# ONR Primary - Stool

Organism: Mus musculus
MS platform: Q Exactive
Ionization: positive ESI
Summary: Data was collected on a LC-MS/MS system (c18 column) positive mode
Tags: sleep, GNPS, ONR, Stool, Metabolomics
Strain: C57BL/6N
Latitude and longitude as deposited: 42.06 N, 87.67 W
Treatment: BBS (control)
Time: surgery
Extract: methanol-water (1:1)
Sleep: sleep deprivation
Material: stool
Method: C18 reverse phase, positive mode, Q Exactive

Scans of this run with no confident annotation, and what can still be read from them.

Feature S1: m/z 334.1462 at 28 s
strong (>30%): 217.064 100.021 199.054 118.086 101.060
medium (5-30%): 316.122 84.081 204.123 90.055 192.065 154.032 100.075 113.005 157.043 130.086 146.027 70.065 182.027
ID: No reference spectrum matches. Formula: undetermined. Small ions: 118.086 C5H12NO2+, 101.060 C5H9O2+, 100.075 C5H10NO+, 90.055 C3H8NO2+, 84.081 C5H10N+, 70.065 C4H8N+. Commonly read as 84.081 (lysine or pipecolate immonium), though other structures fit.

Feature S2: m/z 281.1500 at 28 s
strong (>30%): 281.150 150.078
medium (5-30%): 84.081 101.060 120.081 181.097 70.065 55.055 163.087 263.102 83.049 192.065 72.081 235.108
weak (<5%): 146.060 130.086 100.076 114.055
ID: Best ion formula, uncertain: C14H21N2O4+. This scan alone may not settle the call. (p = 0.87).
Peak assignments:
55.055 C4H7+
70.065 C4H8N+
72.081 C4H10N+
83.049 C5H7O+
84.081 C5H10N+
100.076 C5H10NO+
101.060 C5H9O2+
114.055 C5H8NO2+
120.081 C8H10N+
130.086 C6H12NO2+
146.060 C9H8NO+
163.087 C9H11N2O+
181.097 C9H13N2O2+
192.065 C10H10NO3+ loss of C4H11NO
235.108 C12H15N2O3+ loss of C2H6O
281.150 C14H21N2O4+ (precursor)
Ranked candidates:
C[N+](C)(C)CC(=O)NC(Cc1ccc(O)cc1)C(=O)O as [M]+: 0.30
Val-Tyr, CC(C)C(N)C(=O)NC(Cc1ccc(O)cc1)C(=O)O as [M+H]+: 0.08
other: 0.62

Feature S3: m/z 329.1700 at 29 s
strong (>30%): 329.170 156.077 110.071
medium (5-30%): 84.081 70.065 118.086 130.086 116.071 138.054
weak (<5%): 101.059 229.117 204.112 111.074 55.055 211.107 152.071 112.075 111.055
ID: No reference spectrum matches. Formula: undetermined. Small ions: 156.077 C6H10N3O2+, 152.071 C8H10NO2+, 118.086 C5H12NO2+, 116.071 C5H10NO2+, 111.055 C5H7N2O+, 110.071 C5H8N3+, 101.059 C5H9O2+, 84.081 C5H10N+, 70.065 C4H8N+, 55.055 C4H7+. Commonly read as 110.071 (histidine immonium), 84.081 (lysine or pipecolate immonium), 70.065 (proline immonium), though other structures fit.

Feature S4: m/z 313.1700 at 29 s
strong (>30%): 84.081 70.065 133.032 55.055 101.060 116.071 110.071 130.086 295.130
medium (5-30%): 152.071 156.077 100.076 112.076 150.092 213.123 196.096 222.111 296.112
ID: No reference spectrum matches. Formula: undetermined. Small ions: 156.077 C6H10N3O2+, 152.071 C8H10NO2+, 150.092 C9H12NO+, 130.086 C6H12NO2+, 116.071 C5H10NO2+, 112.076 C6H10NO+, 110.071 C5H8N3+, 101.060 C5H9O2+, 100.076 C5H10NO+, 84.081 C5H10N+, 70.065 C4H8N+, 55.055 C4H7+. Commonly read as 110.071 (histidine immonium), 84.081 (lysine or pipecolate immonium), 70.065 (proline immonium), though other structures fit.

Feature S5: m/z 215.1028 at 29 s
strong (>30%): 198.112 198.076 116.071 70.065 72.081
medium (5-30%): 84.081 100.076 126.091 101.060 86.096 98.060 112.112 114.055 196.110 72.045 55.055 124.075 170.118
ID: Ion C9H15N2O4+, likely [M+H]+ of C9H14N2O4; structure open. Likely class: Carboxylic acids and derivatives. (p = 0.92).
Peak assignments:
55.055 C4H7+
70.065 C4H8N+
72.045 C3H6NO+
72.081 C4H10N+
84.081 C5H10N+
86.096 C5H12N+
98.060 C5H8NO+
100.076 C5H10NO+
101.060 C5H9O2+
112.112 C7H14N+
114.055 C5H8NO2+
116.071 C5H10NO2+ loss of C4H5NO2
124.075 C7H10NO+ loss of C2H5NO3
126.091 C7H12NO+ loss of C2H3NO3
198.076 C9H12NO4+ loss of NH3
Ranked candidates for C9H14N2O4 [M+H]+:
NC(=O)CCC(=O)N1CCCC1C(=O)O (in silico): 0.16
other: 0.84

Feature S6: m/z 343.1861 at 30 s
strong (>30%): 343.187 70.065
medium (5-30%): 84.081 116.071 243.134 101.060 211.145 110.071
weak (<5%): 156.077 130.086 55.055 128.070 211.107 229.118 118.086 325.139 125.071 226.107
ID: Best ion formula, uncertain: C16H27N2O6+. This ion alone may not settle the call. (p = 0.76).
Peak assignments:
55.055 C4H7+
70.065 C4H8N+
84.081 C5H10N+
101.060 C5H9O2+
116.071 C5H10NO2+
118.086 C5H12NO2+
125.071 C6H9N2O+
128.070 C6H10NO2+
130.086 C6H12NO2+
211.107 C10H15N2O3+
211.145 C11H19N2O2+
226.107 C11H16NO4+
229.118 C10H17N2O4+
243.134 C11H19N2O4+
343.187 C16H27N2O6+ (precursor)

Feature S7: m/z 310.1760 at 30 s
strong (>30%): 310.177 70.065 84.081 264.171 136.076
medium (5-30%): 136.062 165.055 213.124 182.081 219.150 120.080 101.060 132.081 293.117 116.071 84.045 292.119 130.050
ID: Ion C15H24N3O4+, likely [M+H]+ of C15H23N3O4; structure open. (p = 0.79).
Peak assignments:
70.065 C4H8N+
84.045 C4H6NO+
84.081 C5H10N+
101.060 C5H9O2+
116.071 C5H10NO2+
120.080 C8H10N+
130.050 C5H8NO3+
132.081 C9H10N+
136.076 C8H10NO+
165.055 C9H9O3+
182.081 C9H12NO3+
213.124 C10H17N2O3+ loss of C5H7NO
219.150 C13H19N2O+ loss of C2H5NO3
264.171 C14H22N3O2+ loss of CH2O2
310.177 C15H24N3O4+ (precursor)
Ranked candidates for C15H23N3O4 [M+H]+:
Pro-Pro-Pro, O=C(O)C1CCCN1C(=O)C1CCCN1C(=O)C1CCCN1: 0.48
other: 0.52

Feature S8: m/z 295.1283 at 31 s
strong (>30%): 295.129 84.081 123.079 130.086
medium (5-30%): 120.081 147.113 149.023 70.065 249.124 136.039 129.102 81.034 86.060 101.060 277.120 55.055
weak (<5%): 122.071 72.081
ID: Ion C14H19N2O5+, likely [M+H]+ of C14H18N2O5; structure open. (p = 0.74).
Peak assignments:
55.055 C4H7+
70.065 C4H8N+
72.081 C4H10N+
81.034 C5H5O+
84.081 C5H10N+
86.060 C4H8NO+
101.060 C5H9O2+
120.081 C8H10N+
129.102 C6H13N2O+
130.086 C6H12NO2+
136.039 C7H6NO2+
147.113 C6H15N2O2+
149.023 C8H5O3+
295.129 C14H19N2O5+ (precursor)

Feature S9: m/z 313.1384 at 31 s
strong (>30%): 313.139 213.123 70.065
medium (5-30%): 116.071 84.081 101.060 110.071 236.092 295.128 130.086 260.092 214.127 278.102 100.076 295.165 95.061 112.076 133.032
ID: Ion C14H21N2O6+, likely [M+H]+ of C14H20N2O6; structure open. (p = 0.84).
Peak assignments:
70.065 C4H8N+
84.081 C5H10N+
95.061 C5H7N2+
100.076 C5H10NO+
101.060 C5H9O2+
112.076 C6H10NO+
116.071 C5H10NO2+
130.086 C6H12NO2+
213.123 C10H17N2O3+
236.092 C12H14NO4+ loss of C2H7NO2
260.092 C14H14NO4+ loss of 2 H2O + NH3
278.102 C14H16NO5+ loss of H2O + NH3
295.128 C14H19N2O5+ loss of H2O
313.139 C14H21N2O6+ (precursor)
Ranked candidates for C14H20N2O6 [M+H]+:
O=C(O)CCC(=O)N1CCCC1C(=O)N1CCCC1C(=O)O (in silico): 0.19
other: 0.81

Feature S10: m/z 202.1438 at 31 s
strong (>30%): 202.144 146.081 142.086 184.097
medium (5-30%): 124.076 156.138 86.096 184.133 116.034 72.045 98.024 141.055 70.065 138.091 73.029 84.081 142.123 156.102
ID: Ion C10H20NO3+, likely [M+H]+ of C10H19NO3; structure open. (p = 0.89).
Peak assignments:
70.065 C4H8N+
72.045 C3H6NO+
73.029 C3H5O2+
84.081 C5H10N+
86.096 C5H12N+
98.024 C4H4NO2+
116.034 C4H6NO3+ loss of C6H14
124.076 C7H10NO+ loss of C3H10O2
138.091 C8H12NO+ loss of C2H8O2
142.086 C7H12NO2+ loss of C3H8O
142.123 C8H16NO+ loss of C2H4O2
146.081 C6H12NO3+ loss of C4H8
156.102 C8H14NO2+ loss of C2H6O
156.138 C9H18NO+ loss of CH2O2
184.133 C10H18NO2+ loss of H2O
202.144 C10H20NO3+ (precursor)

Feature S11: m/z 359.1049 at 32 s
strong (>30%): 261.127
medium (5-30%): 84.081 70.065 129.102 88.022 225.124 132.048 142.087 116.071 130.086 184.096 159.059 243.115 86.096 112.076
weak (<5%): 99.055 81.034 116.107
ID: [M+H]+ of C11H23N2O7PS, probably Phosphopantetheine, CC(C)(COP(=O)(O)O)C(O)C(=O)NCCC(=O)NCCS. Likely class: Organic phosphoric acids and derivatives. (p = 0.71).
Peak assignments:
70.065 C4H8N+
81.034 C5H5O+
84.081 C5H10N+
86.096 C5H12N+
88.022 C3H6NS+
99.055 C4H7N2O+
112.076 C6H10NO+
116.071 C5H10NO2+
116.107 C6H14NO+
129.102 C6H13N2O+
130.086 C6H12NO2+
132.048 C5H10NOS+
142.087 C7H12NO2+
159.059 C6H11N2OS+
184.096 C9H14NO3+
261.127 C11H21N2O3S+ loss of H3PO4
Ranked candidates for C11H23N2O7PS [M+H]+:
Phosphopantetheine, CC(C)(COP(=O)(O)O)C(O)C(=O)NCCC(=O)NCCS: 0.71
4'-Phosphopantetheine, CC(C)(COO[PH](=O)O)C(O)C(=O)NCCC(=O)NCCS: 0.07
CC(C)(CO)C(OP(=O)(O)O)C(=O)NCCC(=O)NCCS: 0.03
other: 0.19

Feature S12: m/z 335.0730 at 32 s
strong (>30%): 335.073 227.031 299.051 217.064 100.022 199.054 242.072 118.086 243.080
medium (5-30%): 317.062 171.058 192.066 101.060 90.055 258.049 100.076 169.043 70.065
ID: Best ion formula, uncertain: C12H19N2O5S2+. (p = 0.70).
Peak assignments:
70.065 C4H8N+
90.055 C3H8NO2+
100.022 C4H6NS+
100.076 C5H10NO+
101.060 C5H9O2+
118.086 C5H12NO2+
169.043 C7H9N2OS+
171.058 C7H11N2OS+
192.066 C10H10NO3+
199.054 C8H11N2O2S+
217.064 C8H13N2O3S+
227.031 C9H11N2OS2+
242.072 C10H14N2O3S+•
243.080 C10H15N2O3S+ loss of C2H4O2S
258.049 C10H14N2O2S2+•
299.051 C12H15N2O3S2+ loss of 2 H2O
317.062 C12H17N2O4S2+ loss of H2O
335.073 C12H19N2O5S2+ (precursor)

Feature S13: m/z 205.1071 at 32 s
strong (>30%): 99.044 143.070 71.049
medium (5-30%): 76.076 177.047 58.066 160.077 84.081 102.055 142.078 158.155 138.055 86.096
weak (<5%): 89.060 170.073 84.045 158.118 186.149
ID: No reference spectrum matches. Formula: undetermined. Small ions: 143.070 C7H11O3+, 99.044 C5H7O2+, 86.096 C5H12N+, 84.081 C5H10N+, 76.076 C3H10NO+, 71.049 C4H7O+, 58.066 C3H8N+.

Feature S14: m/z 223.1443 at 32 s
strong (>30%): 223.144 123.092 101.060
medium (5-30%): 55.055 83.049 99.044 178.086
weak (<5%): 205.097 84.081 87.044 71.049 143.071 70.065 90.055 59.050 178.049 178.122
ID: The ion is C12H19N2O2+. This scan alone may not settle the call. (p = 0.97).
Peak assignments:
55.055 C4H7+
70.065 C4H8N+
71.049 C4H7O+
83.049 C5H7O+
84.081 C5H10N+
87.044 C4H7O2+
99.044 C5H7O2+
101.060 C5H9O2+
123.092 C7H11N2+
178.086 C10H12NO2+ loss of C2H7N
223.144 C12H19N2O2+ (precursor)

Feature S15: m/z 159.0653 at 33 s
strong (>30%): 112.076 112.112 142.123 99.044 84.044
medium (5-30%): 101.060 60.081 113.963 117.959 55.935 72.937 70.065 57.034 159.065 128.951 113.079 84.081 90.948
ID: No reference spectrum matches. Formula: undetermined. Neutral losses: C2H4O2 to 99.044. Small ions: 101.060 C5H9O2+, 99.044 C5H7O2+, 84.044 C4H6NO+, 57.034 C3H5O+. Commonly read as 84.044 (glutamate or glutamine fragment), though other structures fit.

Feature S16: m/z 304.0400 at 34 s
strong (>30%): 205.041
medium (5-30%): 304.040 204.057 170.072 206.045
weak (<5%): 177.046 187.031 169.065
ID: Likely calcium adduct ion: CaC17H12O3+. (p = 0.53)

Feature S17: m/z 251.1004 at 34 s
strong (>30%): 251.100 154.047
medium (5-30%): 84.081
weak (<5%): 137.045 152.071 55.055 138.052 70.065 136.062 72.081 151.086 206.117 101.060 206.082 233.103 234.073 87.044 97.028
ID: Ion C10H16N2NaO4+, likely [M+Na]+ of C10H16N2O4; structure open. Likely class: Carboxylic acids and derivatives. (p = 0.79).
Peak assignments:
55.055 C4H7+
70.065 C4H8N+
72.081 C4H10N+
84.081 C5H10N+
101.060 C5H9O2+
138.052 C5H9NNaO2+
151.086 C8H11N2O+
152.071 C8H10NO2+ loss of C2H6NNaO2
154.047 C5H9NNaO3+ loss of C5H7NO
251.100 C10H16N2NaO4+ (precursor)

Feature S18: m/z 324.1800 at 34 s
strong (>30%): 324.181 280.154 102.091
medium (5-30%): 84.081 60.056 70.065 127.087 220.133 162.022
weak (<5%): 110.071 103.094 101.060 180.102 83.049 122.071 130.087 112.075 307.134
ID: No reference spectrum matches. Ranked ion formulas (unconfirmed): C17H26NO5+ 0.35. Small ions: 127.087 C6H11N2O+, 110.071 C5H8N3+, 102.091 C5H12NO+, 84.081 C5H10N+, 70.065 C4H8N+. Commonly read as 84.081 (lysine or pipecolate immonium), though other structures fit.

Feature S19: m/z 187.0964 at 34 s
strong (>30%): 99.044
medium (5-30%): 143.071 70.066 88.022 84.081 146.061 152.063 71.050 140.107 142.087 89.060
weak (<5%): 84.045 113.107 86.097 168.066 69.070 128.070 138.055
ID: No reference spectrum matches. Formula: undetermined. Small ions: 143.071 C7H11O3+, 142.087 C7H12NO2+, 99.044 C5H7O2+, 89.060 C4H9O2+, 84.081 C5H10N+, 71.050 C4H7O+, 70.066 C4H8N+. Commonly read as 70.066 (proline immonium), though other structures fit.

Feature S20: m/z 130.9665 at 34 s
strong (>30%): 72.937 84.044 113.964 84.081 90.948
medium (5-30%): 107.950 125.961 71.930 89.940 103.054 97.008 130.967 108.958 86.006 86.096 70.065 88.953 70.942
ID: Reads as inorganic or metal-containing ion. (p = 0.80)

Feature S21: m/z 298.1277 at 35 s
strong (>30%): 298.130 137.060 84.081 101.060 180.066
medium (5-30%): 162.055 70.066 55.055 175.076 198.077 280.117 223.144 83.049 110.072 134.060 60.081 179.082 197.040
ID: Ion C14H20NO6+, likely [M+H]+ of C14H19NO6; structure open. This scan alone may not settle the call. (p = 0.85).
Peak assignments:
55.055 C4H7+
60.081 C3H10N+
70.066 C4H8N+
83.049 C5H7O+
84.081 C5H10N+
101.060 C5H9O2+
134.060 C8H8NO+
137.060 C8H9O2+
162.055 C9H8NO2+
175.076 C11H11O2+
180.066 C9H10NO3+
198.077 C9H12NO4+
280.117 C14H18NO5+ loss of H2O
298.130 C14H20NO6+ (precursor)
Ranked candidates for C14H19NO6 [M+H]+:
O=C(O)C(Cc1ccccc1)NCC1(O)OCC(O)C1O: 0.20
O=C(O)C(Cc1ccccc1)NCC(=O)C(O)C(O)CO: 0.07
other: 0.73

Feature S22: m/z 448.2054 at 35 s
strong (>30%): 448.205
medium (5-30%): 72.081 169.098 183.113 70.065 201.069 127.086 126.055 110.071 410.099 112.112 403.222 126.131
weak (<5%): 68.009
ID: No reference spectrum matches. Ranked ion formulas (unconfirmed): C20H31N3NaO7+ 0.36. Small ions: 112.112 C7H14N+, 110.071 C5H8N3+, 72.081 C4H10N+, 70.065 C4H8N+. Commonly read as 110.071 (histidine immonium), 70.065 (proline immonium), though other structures fit.

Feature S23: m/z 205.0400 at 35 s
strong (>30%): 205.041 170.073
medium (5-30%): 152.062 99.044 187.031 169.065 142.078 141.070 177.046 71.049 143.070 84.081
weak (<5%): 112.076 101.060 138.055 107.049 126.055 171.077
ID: Ion C12H10ClO+, likely [M+H]+ of C12H9ClO; structure open. (p = 0.87).
Peak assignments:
71.049 C4H7O+
141.070 C11H9+ loss of CHClO
142.078 C11H10+•
152.062 C12H8+•
169.065 C12H9O+ loss of HCl
170.073 C12H10O+•
177.046 C11H10Cl+ loss of CO
187.031 C12H8Cl+ loss of H2O
205.041 C12H10ClO+ (precursor)

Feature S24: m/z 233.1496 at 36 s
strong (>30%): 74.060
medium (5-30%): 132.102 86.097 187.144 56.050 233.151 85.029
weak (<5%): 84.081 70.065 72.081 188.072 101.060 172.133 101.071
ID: Ion C10H21N2O4+, likely [M+H]+ of C10H20N2O4; structure open. Likely class: Carboxylic acids and derivatives. (p = 0.97).
Peak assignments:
56.050 C3H6N+
70.065 C4H8N+
72.081 C4H10N+
74.060 C3H8NO+
84.081 C5H10N+
85.029 C4H5O2+
86.097 C5H12N+
132.102 C6H14NO2+
187.144 C9H19N2O2+ loss of CH2O2
233.151 C10H21N2O4+ (precursor)
Ranked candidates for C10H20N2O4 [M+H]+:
Threonylleucine, CC(C)CC(NC(=O)C(N)C(C)O)C(=O)O: 0.30
Thr-Ile, CCC(C)C(NC(=O)C(N)C(C)O)C(=O)O: 0.10
other: 0.60

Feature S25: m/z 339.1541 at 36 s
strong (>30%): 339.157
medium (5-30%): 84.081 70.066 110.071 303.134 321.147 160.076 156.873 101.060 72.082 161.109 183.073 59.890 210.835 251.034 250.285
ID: Ion C16H23N2O6+, likely [M+H]+ of C16H22N2O6; structure open. This scan alone may not settle the call. (p = 0.76).
Peak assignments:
70.066 C4H8N+
72.082 C4H10N+
84.081 C5H10N+
101.060 C5H9O2+
160.076 C10H10NO+
303.134 C16H19N2O4+ loss of 2 H2O
339.157 C16H23N2O6+ (precursor)
